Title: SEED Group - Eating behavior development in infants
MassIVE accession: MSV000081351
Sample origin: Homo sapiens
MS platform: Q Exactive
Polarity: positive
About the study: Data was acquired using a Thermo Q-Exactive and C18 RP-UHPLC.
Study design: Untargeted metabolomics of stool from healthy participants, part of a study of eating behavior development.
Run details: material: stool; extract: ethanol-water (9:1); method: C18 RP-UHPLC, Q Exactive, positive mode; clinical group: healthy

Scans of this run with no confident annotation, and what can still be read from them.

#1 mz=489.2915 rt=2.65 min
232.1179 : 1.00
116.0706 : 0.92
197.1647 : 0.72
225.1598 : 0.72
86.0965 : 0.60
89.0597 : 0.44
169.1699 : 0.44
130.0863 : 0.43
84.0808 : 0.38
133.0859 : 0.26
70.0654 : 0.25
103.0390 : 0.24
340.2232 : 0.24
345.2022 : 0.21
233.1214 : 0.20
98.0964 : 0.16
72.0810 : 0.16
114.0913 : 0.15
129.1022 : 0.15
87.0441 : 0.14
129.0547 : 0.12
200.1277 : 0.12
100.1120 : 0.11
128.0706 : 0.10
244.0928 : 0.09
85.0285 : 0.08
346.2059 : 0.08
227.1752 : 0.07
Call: By mass alone: 169.1699 C10H21N2+, 130.0863 C6H12NO2+, 129.1022 C6H13N2O+, 129.0547 C6H9O3+, 128.0706 C6H10NO2+, 116.0706 C5H10NO2+, 114.0913 C6H12NO+, 103.0390 C4H7O3+, 100.1120 C6H14N+, 98.0964 C6H12N+, 89.0597 C4H9O2+, 87.0441 C4H7O2+, 86.0965 C5H12N+, 85.0285 C4H5O2+, 84.0808 C5H10N+, 72.0810 C4H10N+, 70.0654 C4H8N+. Possible markers: 89.0597 (polyethylene glycol unit), 86.0965 (leucine or isoleucine immonium), 84.0808 (lysine or pipecolate immonium). Tentative formulas, best first: C22H41N4O8+ 0.21.

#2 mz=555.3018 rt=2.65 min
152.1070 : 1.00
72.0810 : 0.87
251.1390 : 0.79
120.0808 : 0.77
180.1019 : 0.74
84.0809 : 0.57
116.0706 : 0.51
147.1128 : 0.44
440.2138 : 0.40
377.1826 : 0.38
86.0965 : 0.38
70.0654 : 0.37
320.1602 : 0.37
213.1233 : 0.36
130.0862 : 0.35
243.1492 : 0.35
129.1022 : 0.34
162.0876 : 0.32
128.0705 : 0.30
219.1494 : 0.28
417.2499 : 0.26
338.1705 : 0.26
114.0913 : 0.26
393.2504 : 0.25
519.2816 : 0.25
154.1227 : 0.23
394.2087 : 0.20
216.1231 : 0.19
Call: Mass differences fit 2 H2O to 519.2816, C6H10O5 to 393.2504. By mass alone: 154.1227 C9H16NO+, 152.1070 C9H14NO+, 147.1128 C6H15N2O2+, 130.0862 C6H12NO2+, 129.1022 C6H13N2O+, 128.0705 C6H10NO2+, 120.0808 C8H10N+, 116.0706 C5H10NO2+, 114.0913 C6H12NO+, 86.0965 C5H12N+, 84.0809 C5H10N+, 72.0810 C4H10N+, 70.0654 C4H8N+. Possible markers: 120.0808 (phenylalanine immonium), 86.0965 (leucine or isoleucine immonium), 84.0809 (lysine or pipecolate immonium). Tentative formulas, best first: C26H43N4O9+ 0.17.

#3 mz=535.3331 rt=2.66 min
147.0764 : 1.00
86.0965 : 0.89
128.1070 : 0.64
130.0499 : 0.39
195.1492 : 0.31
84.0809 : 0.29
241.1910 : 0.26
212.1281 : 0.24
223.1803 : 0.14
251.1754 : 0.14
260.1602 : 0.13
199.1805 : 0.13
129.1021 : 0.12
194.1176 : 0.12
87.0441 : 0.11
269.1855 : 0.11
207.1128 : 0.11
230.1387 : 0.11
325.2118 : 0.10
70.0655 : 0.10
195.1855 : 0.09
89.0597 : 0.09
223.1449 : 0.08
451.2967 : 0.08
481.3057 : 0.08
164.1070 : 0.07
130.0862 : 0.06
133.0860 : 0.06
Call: By mass alone: 164.1070 C10H14NO+, 147.0764 C5H11N2O3+, 130.0862 C6H12NO2+, 130.0499 C5H8NO3+, 129.1021 C6H13N2O+, 128.1070 C7H14NO+, 89.0597 C4H9O2+, 87.0441 C4H7O2+, 86.0965 C5H12N+, 84.0809 C5H10N+, 70.0655 C4H8N+. Possible markers: 86.0965 (leucine or isoleucine immonium), 84.0809 (lysine or pipecolate immonium).

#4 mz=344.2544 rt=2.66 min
86.0965 : 1.00 C5H12N+
199.1804 : 0.41 C11H23N2O+
227.1755 : 0.14 C12H23N2O2+
231.1703 : 0.05 C11H23N2O3+
199.1440 : 0.05 C10H19N2O2+
70.0654 : 0.05 C4H8N+
89.0597 : 0.04
116.0705 : 0.03
72.0810 : 0.03
87.0997 : 0.03
133.0860 : 0.03
200.1840 : 0.02
69.0702 : 0.02
268.1330 : 0.02
84.0809 : 0.02
Call: Tentatively Leu-Ile-Val, CCC(C)C(NC(=O)C(N)CC(C)C)C(=O)NC(C(=O)O)C(C)C or a related isomer (C17H33N3O4, [M+H]+). (p = 0.52).
Possible structures for C17H33N3O4 [M+H]+ (probability): Ile-Ile-Val, CCC(C)C(N)C(=O)NC(C(=O)NC(C(=O)O)C(C)C)C(C)CC 18%; Leu-Ile-Val, CCC(C)C(NC(=O)C(N)CC(C)C)C(=O)NC(C(=O)O)C(C)C 7%; Ile-Leu-Val, CCC(C)C(N)C(=O)NC(CC(C)C)C(=O)NC(C(=O)O)C(C)C 7%; Leu-Leu-Val, CC(C)CC(N)C(=O)NC(CC(C)C)C(=O)NC(C(=O)O)C(C)C 5%; not listed 63%

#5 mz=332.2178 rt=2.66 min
173.1285 : 1.00 C8H17N2O2+
86.0965 : 0.42 C5H12N+
201.1233 : 0.18 C9H17N2O3+
87.0554 : 0.08 C3H7N2O+
128.1070 : 0.06 C7H14NO+
60.0448 : 0.06 C2H6NO+
132.1019 : 0.06 C6H14NO2+
70.0654 : 0.05 C4H8N+
84.0809 : 0.04 C5H10N+
174.1321 : 0.04
116.0706 : 0.03
Call: Tentatively Ser-Ile-Leu, CCC(C)C(NC(=O)C(N)CO)C(=O)NC(CC(C)C)C(=O)O or a related isomer (C15H29N3O5, [M+H]+). Likely class: Carboxylic acids and derivatives. (p = 0.51).
Possible structures for C15H29N3O5 [M+H]+ (probability): Ser-Ile-Ile, CCC(C)C(NC(=O)C(NC(=O)C(N)CO)C(C)CC)C(=O)O 16%; Ser-Ile-Leu, CCC(C)C(NC(=O)C(N)CO)C(=O)NC(CC(C)C)C(=O)O 10%; Ser-Leu-Leu, CC(C)CC(NC(=O)C(CC(C)C)NC(=O)C(N)CO)C(=O)O 4%; Ser-Leu-Ile, CCC(C)C(NC(=O)C(CC(C)C)NC(=O)C(N)CO)C(=O)O 4%; not listed 66%

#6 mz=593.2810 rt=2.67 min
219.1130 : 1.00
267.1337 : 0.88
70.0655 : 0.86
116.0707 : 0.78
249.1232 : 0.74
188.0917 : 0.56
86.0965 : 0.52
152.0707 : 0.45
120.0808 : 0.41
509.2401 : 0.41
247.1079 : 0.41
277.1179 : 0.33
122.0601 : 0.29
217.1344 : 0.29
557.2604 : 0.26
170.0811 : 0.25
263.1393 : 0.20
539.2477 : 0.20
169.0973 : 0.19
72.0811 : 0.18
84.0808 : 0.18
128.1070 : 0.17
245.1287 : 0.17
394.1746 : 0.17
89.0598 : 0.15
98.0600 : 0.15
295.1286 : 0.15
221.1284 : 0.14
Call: Mass differences fit 2 H2O to 557.2604. By mass alone: 170.0811 C8H12NO3+, 169.0973 C8H13N2O2+, 152.0707 C8H10NO2+, 128.1070 C7H14NO+, 122.0601 C7H8NO+, 120.0808 C8H10N+, 116.0707 C5H10NO2+, 98.0600 C5H8NO+, 89.0598 C4H9O2+, 86.0965 C5H12N+, 84.0808 C5H10N+, 72.0811 C4H10N+, 70.0655 C4H8N+. Possible markers: 120.0808 (phenylalanine immonium), 89.0598 (polyethylene glycol unit), 86.0965 (leucine or isoleucine immonium).

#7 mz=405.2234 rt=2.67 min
144.1019 : 1.00 C7H14NO2+
246.1335 : 0.89 C11H20NO5+
228.1230 : 0.19 C11H18NO4+
98.0964 : 0.18 C6H12N+
86.0965 : 0.17 C5H12N+
405.2230 : 0.10 C18H33N2O8+ (precursor)
257.1857 : 0.09 C13H25N2O3+
76.0395 : 0.09 C2H6NO2+
103.0389 : 0.08 C4H7O3+
85.0285 : 0.06 C4H5O2+
247.1366 : 0.05
88.0393 : 0.04 C3H6NO2+
69.0702 : 0.04
387.2133 : 0.03
145.1056 : 0.03
303.1906 : 0.03
201.1232 : 0.03
Call: Ion C18H33N2O8+, likely [M+H]+ of C18H32N2O8; structure open. Likely class: Carboxylic acids and derivatives. (p = 0.80)

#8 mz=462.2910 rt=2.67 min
89.0597 : 1.00 C4H9O2+
87.0441 : 0.75 C4H7O2+
133.0859 : 0.61
131.0703 : 0.22 C6H11O3+
177.1122 : 0.16 C8H17O4+
175.0966 : 0.15 C8H15O4+
371.2279 : 0.08 C16H35O9+ (loss of C3H9NO2)
103.0754 : 0.08 C5H11O2+
59.0496 : 0.07 C3H7O+
86.0965 : 0.06
103.0390 : 0.06 C4H7O3+
327.2011 : 0.04
70.0654 : 0.04
116.0707 : 0.03
113.0597 : 0.03
219.1224 : 0.03
163.0966 : 0.02
221.1386 : 0.02
73.0651 : 0.02
283.1748 : 0.02
90.0630 : 0.02
147.1017 : 0.02
107.0703 : 0.02
Call: Tentatively OCCOCCOCCOCCOCCOCCOCCOCCOCCOCO or a related isomer (C19H40O11, [M+NH4]+). (p = 0.51)

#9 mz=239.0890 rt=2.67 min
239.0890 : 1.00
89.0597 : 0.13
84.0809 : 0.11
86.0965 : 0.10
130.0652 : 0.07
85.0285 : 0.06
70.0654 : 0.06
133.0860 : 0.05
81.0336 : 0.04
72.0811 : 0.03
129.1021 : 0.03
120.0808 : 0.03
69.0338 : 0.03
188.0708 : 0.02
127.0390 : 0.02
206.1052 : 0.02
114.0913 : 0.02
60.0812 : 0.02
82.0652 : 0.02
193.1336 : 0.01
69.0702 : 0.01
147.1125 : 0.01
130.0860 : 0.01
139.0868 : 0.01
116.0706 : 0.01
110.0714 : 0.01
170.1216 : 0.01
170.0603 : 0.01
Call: By mass alone: 147.1125 C6H15N2O2+, 130.0860 C6H12NO2+, 130.0652 C9H8N+, 129.1021 C6H13N2O+, 127.0390 C6H7O3+, 120.0808 C8H10N+, 116.0706 C5H10NO2+, 110.0714 C5H8N3+, 89.0597 C4H9O2+, 86.0965 C5H12N+, 85.0285 C4H5O2+, 84.0809 C5H10N+, 82.0652 C5H8N+, 81.0336 C5H5O+, 72.0811 C4H10N+, 70.0654 C4H8N+, 69.0702 C5H9+, 69.0338 C4H5O+, 60.0812 C3H10N+. Possible markers: 130.0652 (indole methylene), 120.0808 (phenylalanine immonium), 89.0597 (polyethylene glycol unit).

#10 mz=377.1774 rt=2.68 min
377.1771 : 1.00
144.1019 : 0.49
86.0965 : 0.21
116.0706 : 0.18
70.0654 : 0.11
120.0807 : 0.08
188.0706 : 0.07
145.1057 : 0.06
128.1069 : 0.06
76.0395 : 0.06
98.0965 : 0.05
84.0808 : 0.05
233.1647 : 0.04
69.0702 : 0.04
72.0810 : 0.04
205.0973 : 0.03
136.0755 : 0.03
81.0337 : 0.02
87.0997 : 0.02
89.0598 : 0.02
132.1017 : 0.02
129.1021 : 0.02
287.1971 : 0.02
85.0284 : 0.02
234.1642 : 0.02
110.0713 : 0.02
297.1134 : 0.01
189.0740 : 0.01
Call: By mass alone: 144.1019 C7H14NO2+, 136.0755 C8H10NO+, 128.1069 C7H14NO+, 120.0807 C8H10N+, 116.0706 C5H10NO2+, 98.0965 C6H12N+, 86.0965 C5H12N+, 84.0808 C5H10N+, 76.0395 C2H6NO2+, 72.0810 C4H10N+, 70.0654 C4H8N+, 69.0702 C5H9+. Possible markers: 120.0807 (phenylalanine immonium), 86.0965 (leucine or isoleucine immonium), 70.0654 (proline immonium).

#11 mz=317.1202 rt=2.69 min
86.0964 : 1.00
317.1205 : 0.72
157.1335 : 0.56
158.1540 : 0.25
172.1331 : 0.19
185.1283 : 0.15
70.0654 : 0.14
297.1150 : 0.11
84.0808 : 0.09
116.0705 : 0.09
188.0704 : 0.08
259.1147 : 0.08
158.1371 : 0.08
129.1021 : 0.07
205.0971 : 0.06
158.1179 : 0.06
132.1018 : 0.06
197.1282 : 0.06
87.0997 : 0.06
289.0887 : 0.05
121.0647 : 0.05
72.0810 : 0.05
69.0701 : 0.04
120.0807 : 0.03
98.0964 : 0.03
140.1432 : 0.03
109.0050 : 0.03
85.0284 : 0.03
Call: Mass differences fit HF to 297.1150. By mass alone: 132.1018 C6H14NO2+, 129.1021 C6H13N2O+, 116.0705 C5H10NO2+, 86.0964 C5H12N+, 84.0808 C5H10N+, 70.0654 C4H8N+. Possible markers: 86.0964 (leucine or isoleucine immonium). Tentative formulas, best first: C10H17N6O6+ 0.09.

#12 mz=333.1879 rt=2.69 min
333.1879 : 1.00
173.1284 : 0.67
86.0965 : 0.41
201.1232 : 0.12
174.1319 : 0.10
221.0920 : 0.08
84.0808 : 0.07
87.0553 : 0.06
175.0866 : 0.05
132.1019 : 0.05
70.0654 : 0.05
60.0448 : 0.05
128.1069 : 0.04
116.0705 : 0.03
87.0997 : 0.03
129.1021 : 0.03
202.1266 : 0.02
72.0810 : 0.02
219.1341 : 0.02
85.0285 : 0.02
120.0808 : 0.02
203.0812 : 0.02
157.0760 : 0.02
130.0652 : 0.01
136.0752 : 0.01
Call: By mass alone: 173.1284 C8H17N2O2+, 132.1019 C6H14NO2+, 128.1069 C7H14NO+, 87.0553 C3H7N2O+, 86.0965 C5H12N+, 84.0808 C5H10N+, 70.0654 C4H8N+, 60.0448 C2H6NO+. Possible markers: 86.0965 (leucine or isoleucine immonium). Tentative formulas, best first: C12H25N6O5+ 0.29.

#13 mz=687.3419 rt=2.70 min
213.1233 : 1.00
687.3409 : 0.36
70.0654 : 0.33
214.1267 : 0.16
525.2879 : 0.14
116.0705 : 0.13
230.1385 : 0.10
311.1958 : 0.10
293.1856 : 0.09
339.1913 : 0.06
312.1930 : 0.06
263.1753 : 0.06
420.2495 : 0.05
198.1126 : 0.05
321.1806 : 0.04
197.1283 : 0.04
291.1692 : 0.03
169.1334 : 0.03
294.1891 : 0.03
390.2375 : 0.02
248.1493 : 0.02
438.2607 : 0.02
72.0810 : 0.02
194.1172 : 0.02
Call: Mass differences fit C6H10O5 to 525.2879. By mass alone: 116.0705 C5H10NO2+, 70.0654 C4H8N+. Possible markers: 70.0654 (proline immonium).

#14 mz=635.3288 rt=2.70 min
213.1233 : 1.00 C10H17N2O3+
70.0654 : 0.31 C4H8N+
230.1385 : 0.16 C11H20NO4+
116.0705 : 0.13 C5H10NO2+
369.1807 : 0.07 C21H25N2O4+
341.1859 : 0.07 C20H25N2O3+
359.1964 : 0.05 C20H27N2O4+
194.1174 : 0.05 C11H16NO2+
311.1745 : 0.05 C19H23N2O2+
214.1267 : 0.05
313.1900 : 0.04
264.1226 : 0.03
86.0964 : 0.03
164.1069 : 0.03
248.1489 : 0.03
339.1706 : 0.03
246.1123 : 0.03
212.1277 : 0.03
387.1914 : 0.02
228.1018 : 0.02
377.2070 : 0.02
Call: Ion C31H47N4O10+, likely [M+H]+ of C31H46N4O10; structure open. (p = 0.83).
Possible structures for C31H46N4O10 [M+H]+ (probability): CC(C)CC(NCC(=O)C(O)C(O)C(O)CO)C(=O)NC(Cc1ccccc1)C(=O)N1CCCC1C(=O)N1CCCC1C(=O)O (in silico) 11%; not listed 89%

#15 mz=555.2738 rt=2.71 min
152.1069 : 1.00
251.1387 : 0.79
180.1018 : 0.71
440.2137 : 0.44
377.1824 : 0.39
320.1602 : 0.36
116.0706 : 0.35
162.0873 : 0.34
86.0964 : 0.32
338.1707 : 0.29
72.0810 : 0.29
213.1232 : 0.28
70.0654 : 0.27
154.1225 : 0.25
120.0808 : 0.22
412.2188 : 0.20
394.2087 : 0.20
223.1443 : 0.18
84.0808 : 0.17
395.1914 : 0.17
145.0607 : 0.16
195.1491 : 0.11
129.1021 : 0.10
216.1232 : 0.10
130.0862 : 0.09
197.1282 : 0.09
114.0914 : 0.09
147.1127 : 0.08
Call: By mass alone: 154.1225 C9H16NO+, 152.1069 C9H14NO+, 147.1127 C6H15N2O2+, 145.0607 C5H9N2O3+, 130.0862 C6H12NO2+, 129.1021 C6H13N2O+, 120.0808 C8H10N+, 116.0706 C5H10NO2+, 114.0914 C6H12NO+, 86.0964 C5H12N+, 84.0808 C5H10N+, 72.0810 C4H10N+, 70.0654 C4H8N+. Possible markers: 120.0808 (phenylalanine immonium), 86.0964 (leucine or isoleucine immonium), 84.0808 (lysine or pipecolate immonium).
